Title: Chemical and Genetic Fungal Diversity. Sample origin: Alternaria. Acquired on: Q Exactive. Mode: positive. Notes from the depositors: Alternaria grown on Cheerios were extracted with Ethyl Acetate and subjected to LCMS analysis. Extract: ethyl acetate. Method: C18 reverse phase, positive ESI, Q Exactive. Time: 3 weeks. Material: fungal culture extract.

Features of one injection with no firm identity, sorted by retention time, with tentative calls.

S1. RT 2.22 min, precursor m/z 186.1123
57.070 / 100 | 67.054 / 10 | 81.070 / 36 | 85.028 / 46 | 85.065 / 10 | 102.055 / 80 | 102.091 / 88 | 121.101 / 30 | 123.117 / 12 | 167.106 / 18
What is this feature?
C9H16NO3+; most likely C9H15NO3 as [M+H]+. No structure assigned.
Peak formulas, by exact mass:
102.091: C5H12NO+ (loss of C4H4O2)
102.055: C4H8NO2+ (loss of C5H8O)
85.065: C5H9O+
85.028: C4H5O2+
81.070: C6H9+
67.054: C5H7+
57.070: C4H9+
Structure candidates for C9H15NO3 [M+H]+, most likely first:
CC(=O)CC(=O)NC(=O)CC(C)C (in silico), p=0.07
2-methyl-N-(3-oxobutanoyl)butanamide, CCC(C)C(=O)NC(=O)CC(C)=O, p=0.06
N-(3-oxobutanoyl)pentanamide, CCCCC(=O)NC(=O)CC(C)=O, p=0.04
other, p=0.83

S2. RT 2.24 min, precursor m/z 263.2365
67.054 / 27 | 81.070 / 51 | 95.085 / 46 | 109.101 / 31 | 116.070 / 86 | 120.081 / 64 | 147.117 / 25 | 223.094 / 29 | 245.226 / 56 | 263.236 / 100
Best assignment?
Mass differences fit H2O to 245.226. Small ions: 147.117 C11H15+, 109.101 C8H13+, 95.085 C7H11+, 81.070 C6H9+, 67.054 C5H7+. No confident formula. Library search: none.

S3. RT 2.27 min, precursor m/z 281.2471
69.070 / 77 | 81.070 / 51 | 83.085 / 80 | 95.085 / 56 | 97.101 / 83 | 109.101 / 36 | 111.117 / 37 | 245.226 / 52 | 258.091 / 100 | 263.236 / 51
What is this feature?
Composition C18H33O2+; not identified further.
Peak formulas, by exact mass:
263.236: C18H31O+ (loss of H2O)
245.226: C18H29+ (loss of 2 H2O)
111.117: C8H15+
109.101: C8H13+
97.101: C7H13+
95.085: C7H11+
83.085: C6H11+
81.070: C6H9+
69.070: C5H9+

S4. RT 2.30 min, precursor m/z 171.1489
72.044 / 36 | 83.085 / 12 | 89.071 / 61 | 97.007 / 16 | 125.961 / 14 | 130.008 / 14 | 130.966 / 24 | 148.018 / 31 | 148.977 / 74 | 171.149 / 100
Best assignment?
Ion formula probably C9H19N2O+.

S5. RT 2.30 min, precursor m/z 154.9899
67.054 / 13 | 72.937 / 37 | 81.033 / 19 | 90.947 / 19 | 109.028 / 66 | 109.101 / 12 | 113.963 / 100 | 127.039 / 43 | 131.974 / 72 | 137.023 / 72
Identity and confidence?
Probably not a sample metabolite as such: iron adduct ion, FeC4H7N2O+.

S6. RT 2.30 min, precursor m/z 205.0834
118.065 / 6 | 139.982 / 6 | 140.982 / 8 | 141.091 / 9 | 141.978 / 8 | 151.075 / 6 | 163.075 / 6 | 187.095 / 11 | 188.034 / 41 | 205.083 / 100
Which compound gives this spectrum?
Ion formula probably C10H14NaO3+. A better scan would help confirm this.

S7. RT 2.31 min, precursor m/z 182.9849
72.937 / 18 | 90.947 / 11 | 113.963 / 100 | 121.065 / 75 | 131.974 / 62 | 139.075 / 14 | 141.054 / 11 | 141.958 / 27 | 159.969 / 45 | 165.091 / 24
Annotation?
Probably not a sample metabolite as such: iron adduct ion, FeC5H7N2O2+. A better scan would help confirm this.

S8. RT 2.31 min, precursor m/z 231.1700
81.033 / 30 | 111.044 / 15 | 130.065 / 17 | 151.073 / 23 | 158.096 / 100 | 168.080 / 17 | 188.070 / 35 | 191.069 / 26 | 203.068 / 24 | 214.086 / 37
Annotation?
Ion formula probably C11H23N2O3+. A better scan would help confirm this. Some main peaks are unassigned, so the spectrum may be mixed.

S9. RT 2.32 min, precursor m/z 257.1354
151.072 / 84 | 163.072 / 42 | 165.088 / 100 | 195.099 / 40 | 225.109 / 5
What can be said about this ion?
Ion formula probably C9H17N6O3+.
Peak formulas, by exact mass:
225.109: C8H13N6O2+ (loss of CH4O)
195.099: C7H11N6O+ (loss of C2H6O2)
165.088: C6H9N6+ (loss of C3H8O3)
163.072: C6H7N6+ (loss of C3H10O3)
Structure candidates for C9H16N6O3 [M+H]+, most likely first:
COCNc1nc(NCC=O)nc(NCOC)n1, p=0.11
N-[4,6-bis(methoxymethylamino)-1,3,5-triazin-2-yl]acetamide, COCNc1nc(NCOC)nc(NC(C)=O)n1, p=0.05
other, p=0.84

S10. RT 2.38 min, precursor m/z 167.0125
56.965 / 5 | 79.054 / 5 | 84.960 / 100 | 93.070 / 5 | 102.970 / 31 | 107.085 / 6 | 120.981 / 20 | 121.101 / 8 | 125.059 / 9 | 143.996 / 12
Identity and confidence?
Likely inorganic or metal-containing ion.

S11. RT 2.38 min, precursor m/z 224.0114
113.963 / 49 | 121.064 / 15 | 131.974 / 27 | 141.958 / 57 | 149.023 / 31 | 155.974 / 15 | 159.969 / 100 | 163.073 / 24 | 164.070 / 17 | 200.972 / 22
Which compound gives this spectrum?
Probably not a sample metabolite as such: iron adduct ion, FeC7H10N3O2+.

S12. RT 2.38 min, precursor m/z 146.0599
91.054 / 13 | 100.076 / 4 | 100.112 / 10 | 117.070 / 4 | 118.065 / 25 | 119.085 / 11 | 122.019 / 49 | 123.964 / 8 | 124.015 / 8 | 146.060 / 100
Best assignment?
Ion formula probably C9H8NO+.

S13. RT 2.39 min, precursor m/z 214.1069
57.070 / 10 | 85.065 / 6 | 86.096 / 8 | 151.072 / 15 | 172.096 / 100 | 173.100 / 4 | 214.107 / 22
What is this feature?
C10H16NO4+; most likely C10H15NO4 as [M+H]+. No structure assigned.
Peak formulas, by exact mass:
214.107: C10H16NO4+ (precursor)
172.096: C8H14NO3+ (loss of C2H2O)
86.096: C5H12N+
85.065: C5H9O+
57.070: C4H9+

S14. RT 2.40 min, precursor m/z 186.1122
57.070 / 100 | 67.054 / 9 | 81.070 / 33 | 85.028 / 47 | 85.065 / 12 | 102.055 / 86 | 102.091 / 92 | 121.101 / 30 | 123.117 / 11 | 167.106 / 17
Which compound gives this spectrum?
C9H16NO3+; most likely C9H15NO3 as [M+H]+. No structure assigned.
Peak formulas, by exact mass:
102.091: C5H12NO+ (loss of C4H4O2)
102.055: C4H8NO2+ (loss of C5H8O)
85.065: C5H9O+
85.028: C4H5O2+
81.070: C6H9+
67.054: C5H7+
57.070: C4H9+
Structure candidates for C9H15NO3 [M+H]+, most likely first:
CC(=O)CC(=O)NC(=O)CC(C)C (in silico), p=0.07
2-methyl-N-(3-oxobutanoyl)butanamide, CCC(C)C(=O)NC(=O)CC(C)=O, p=0.06
N-(3-oxobutanoyl)pentanamide, CCCCC(=O)NC(=O)CC(C)=O, p=0.04
other, p=0.83

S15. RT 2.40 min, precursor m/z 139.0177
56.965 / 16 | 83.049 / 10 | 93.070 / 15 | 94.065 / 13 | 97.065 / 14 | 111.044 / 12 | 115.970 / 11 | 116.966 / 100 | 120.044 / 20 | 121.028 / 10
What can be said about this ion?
No confident formula. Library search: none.

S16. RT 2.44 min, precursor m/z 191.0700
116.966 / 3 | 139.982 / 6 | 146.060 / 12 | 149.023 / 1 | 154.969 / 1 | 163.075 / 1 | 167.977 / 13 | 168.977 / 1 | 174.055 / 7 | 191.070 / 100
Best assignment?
Composition C11H11O3+; not identified further. A better scan would help confirm this.

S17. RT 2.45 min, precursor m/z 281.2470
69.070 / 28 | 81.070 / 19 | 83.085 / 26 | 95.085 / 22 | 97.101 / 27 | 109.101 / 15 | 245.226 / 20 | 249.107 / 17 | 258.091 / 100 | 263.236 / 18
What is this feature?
Composition C18H33O2+; not identified further.
Peak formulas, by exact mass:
263.236: C18H31O+ (loss of H2O)
245.226: C18H29+ (loss of 2 H2O)
109.101: C8H13+
97.101: C7H13+
95.085: C7H11+
83.085: C6H11+
81.070: C6H9+
69.070: C5H9+

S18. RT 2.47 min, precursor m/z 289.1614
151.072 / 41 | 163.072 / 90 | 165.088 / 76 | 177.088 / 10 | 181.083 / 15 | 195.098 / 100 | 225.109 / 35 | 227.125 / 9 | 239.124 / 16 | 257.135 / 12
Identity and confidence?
[M+H]+ of C10H20N6O4; a weak lead is COCNc1nc(NCOC)nc(N(CO)COC)n1 or something close to it. Likely class: Organooxygen compounds.
Peak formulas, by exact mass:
257.135: C9H17N6O3+ (loss of CH4O)
239.124: C9H15N6O2+ (loss of CH6O2)
227.125: C8H15N6O2+ (loss of C2H6O2)
225.109: C8H13N6O2+ (loss of C2H8O2)
195.098: C7H11N6O+ (loss of C3H10O3)
177.088: C7H9N6+
Structure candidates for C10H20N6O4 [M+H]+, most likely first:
COCNc1nc(NCOC)nc(N(CO)COC)n1, p=0.33
COCN(CO)c1nc(N)nc(N(COC)COC)n1, p=0.23
other, p=0.44

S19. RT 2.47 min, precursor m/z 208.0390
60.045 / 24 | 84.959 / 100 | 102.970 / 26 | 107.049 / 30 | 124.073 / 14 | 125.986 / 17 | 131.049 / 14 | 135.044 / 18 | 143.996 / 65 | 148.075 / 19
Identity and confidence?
Probably not a sample metabolite as such: calcium adduct ion, CaC7H10N3O2+. A better scan would help confirm this.

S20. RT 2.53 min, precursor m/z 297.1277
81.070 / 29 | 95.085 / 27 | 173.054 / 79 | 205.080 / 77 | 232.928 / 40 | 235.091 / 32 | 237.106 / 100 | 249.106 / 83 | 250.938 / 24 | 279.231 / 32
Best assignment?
Ion formula probably C9H18N6NaO4+.
Peak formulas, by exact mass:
249.106: C8H14N6NaO2+ (loss of CH4O2)
237.106: C7H14N6NaO2+ (loss of C2H4O2)
235.091: C7H12N6NaO2+ (loss of C2H6O2)
205.080: C6H10N6NaO+ (loss of C3H8O3)
Structure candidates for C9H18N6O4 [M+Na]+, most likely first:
COCNc1nc(NCOC)nc(N(CO)CO)n1, p=0.08
COCN(COC)c1nc(N)nc(N(CO)CO)n1, p=0.07
COCN(CO)c1nc(N)nc(N(CO)COC)n1 (in silico), p=0.07
other, p=0.78

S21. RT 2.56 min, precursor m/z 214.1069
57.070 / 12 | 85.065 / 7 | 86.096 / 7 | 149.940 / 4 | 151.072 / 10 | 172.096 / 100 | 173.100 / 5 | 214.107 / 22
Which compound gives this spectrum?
C10H16NO4+; most likely C10H15NO4 as [M+H]+. No structure assigned.
Peak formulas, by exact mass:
214.107: C10H16NO4+ (precursor)
172.096: C8H14NO3+ (loss of C2H2O)
86.096: C5H12N+
85.065: C5H9O+
57.070: C4H9+

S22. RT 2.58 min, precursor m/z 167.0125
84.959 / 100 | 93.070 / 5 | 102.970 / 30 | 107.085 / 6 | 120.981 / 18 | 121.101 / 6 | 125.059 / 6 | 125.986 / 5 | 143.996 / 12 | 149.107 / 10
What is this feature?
Likely inorganic or metal-containing ion.

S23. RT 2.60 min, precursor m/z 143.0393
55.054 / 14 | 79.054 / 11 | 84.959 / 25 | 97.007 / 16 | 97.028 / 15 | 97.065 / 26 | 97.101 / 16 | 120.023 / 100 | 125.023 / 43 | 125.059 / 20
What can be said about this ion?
Small ions: 97.065 C6H9O+, 79.054 C6H7+. No confident formula. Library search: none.

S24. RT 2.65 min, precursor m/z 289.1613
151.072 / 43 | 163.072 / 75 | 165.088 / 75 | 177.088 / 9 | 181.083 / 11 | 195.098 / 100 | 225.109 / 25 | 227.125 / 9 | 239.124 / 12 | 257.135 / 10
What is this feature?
[M+H]+ of C10H20N6O4; a weak lead is COCNc1nc(NCOC)nc(N(CO)COC)n1 or something close to it. Likely class: Organooxygen compounds.
Peak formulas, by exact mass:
257.135: C9H17N6O3+ (loss of CH4O)
239.124: C9H15N6O2+ (loss of CH6O2)
227.125: C8H15N6O2+ (loss of C2H6O2)
225.109: C8H13N6O2+ (loss of C2H8O2)
195.098: C7H11N6O+ (loss of C3H10O3)
177.088: C7H9N6+
Structure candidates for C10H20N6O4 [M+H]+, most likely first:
COCNc1nc(NCOC)nc(N(CO)COC)n1, p=0.33
COCN(CO)c1nc(N)nc(N(COC)COC)n1, p=0.23
other, p=0.44

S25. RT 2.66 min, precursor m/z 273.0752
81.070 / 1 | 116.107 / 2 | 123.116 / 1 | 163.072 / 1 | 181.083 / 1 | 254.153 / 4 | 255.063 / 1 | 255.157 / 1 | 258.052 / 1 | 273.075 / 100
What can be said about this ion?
Ion formula probably C15H13O5+. A better scan would help confirm this.

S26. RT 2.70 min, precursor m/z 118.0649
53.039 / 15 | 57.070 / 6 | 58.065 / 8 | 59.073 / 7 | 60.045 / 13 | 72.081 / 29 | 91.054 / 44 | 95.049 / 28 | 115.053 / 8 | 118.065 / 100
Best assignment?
Ion formula probably C8H8N+.

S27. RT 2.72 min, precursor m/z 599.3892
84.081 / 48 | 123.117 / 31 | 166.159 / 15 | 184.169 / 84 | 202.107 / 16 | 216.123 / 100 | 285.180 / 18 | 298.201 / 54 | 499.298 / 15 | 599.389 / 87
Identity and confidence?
Ion formula probably C31H55N2O9+.
Peak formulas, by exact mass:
599.389: C31H55N2O9+ (precursor)
298.201: C16H28NO4+
285.180: C14H25N2O4+
216.123: C10H18NO4+
202.107: C9H16NO4+
184.169: C11H22NO+
166.159: C11H20N+
123.117: C9H15+
84.081: C5H10N+

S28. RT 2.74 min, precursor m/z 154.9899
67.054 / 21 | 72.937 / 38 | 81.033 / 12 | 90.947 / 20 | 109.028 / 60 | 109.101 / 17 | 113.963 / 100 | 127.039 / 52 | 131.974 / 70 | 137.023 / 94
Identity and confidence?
Probably not a sample metabolite as such: iron adduct ion, FeC4H7N2O+.

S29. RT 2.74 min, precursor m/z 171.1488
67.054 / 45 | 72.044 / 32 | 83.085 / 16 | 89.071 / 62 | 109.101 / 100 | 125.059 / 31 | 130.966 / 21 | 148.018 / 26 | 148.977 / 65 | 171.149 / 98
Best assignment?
C9H19N2O+; most likely C9H18N2O as [M+H]+. No structure assigned.
Peak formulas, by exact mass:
171.149: C9H19N2O+ (precursor)
109.101: C8H13+ (loss of CH6N2O)
89.071: C3H9N2O+ (loss of C6H10)
83.085: C6H11+ (loss of C3H8N2O)
72.044: C3H6NO+ (loss of C6H13N)
67.054: C5H7+

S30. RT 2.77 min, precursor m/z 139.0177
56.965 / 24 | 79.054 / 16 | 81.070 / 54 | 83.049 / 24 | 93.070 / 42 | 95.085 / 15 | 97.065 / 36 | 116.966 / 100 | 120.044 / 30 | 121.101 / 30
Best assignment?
No confident formula. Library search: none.

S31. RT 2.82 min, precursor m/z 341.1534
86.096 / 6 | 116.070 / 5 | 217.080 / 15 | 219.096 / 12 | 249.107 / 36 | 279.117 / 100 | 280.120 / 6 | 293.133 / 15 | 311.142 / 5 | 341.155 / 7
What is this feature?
Ion formula probably C11H22N6NaO5+.
Peak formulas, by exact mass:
341.155: C11H22N6NaO5+ (precursor)
311.142: C10H20N6NaO4+ (loss of CH2O)
293.133: C10H18N6NaO3+ (loss of CH4O2)
279.117: C9H16N6NaO3+ (loss of C2H6O2)
249.107: C8H14N6NaO2+ (loss of C3H8O3)
219.096: C7H12N6NaO+
217.080: C6H11N5O4+•
116.070: C5H10NO2+
86.096: C5H12N+
Structure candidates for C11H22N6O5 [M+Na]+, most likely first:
COCN(CO)c1nc(NCO)nc(N(COC)COC)n1, p=0.06
COCN(CO)c1nc(N(C)CO)nc(N(CO)COC)n1 (in silico), p=0.04
COCNc1nc(N(CO)COC)nc(N(CO)COC)n1, p=0.03
other, p=0.87

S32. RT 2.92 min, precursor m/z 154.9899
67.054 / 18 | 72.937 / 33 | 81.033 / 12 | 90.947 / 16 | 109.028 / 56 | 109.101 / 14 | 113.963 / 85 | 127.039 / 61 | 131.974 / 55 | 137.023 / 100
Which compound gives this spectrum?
Probably not a sample metabolite as such: iron adduct ion, FeC4H7N2O+.

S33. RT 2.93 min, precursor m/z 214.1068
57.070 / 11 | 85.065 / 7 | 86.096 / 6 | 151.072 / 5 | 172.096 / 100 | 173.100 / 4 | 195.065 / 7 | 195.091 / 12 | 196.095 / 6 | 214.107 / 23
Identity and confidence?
C10H16NO4+; most likely C10H15NO4 as [M+H]+. No structure assigned.
Peak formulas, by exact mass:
214.107: C10H16NO4+ (precursor)
172.096: C8H14NO3+ (loss of C2H2O)
86.096: C5H12N+
85.065: C5H9O+
57.070: C4H9+

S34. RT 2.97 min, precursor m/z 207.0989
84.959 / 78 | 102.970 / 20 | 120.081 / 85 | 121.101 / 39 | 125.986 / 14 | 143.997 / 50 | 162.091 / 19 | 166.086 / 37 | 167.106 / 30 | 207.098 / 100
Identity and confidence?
Small ions: 121.101 C9H13+. No confident formula. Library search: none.
